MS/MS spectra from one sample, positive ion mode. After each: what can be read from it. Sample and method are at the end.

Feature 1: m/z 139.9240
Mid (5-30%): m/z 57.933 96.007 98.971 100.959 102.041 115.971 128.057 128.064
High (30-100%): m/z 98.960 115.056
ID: Likely inorganic or metal-containing ion. This scan alone may not settle the call. tR 5.9 min.

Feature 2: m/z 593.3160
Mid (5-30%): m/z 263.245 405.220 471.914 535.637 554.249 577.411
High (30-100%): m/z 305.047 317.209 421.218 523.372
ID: No confident formula. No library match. tR 5.9 min.

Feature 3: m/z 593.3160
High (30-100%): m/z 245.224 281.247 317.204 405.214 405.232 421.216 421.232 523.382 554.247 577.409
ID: No confident formula. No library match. tR 5.9 min.

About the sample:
Species: Lecanicillium psalliotae
MS platform: Xevo TQ MS
This injection: strain: H35; medium: brown rice
Dataset: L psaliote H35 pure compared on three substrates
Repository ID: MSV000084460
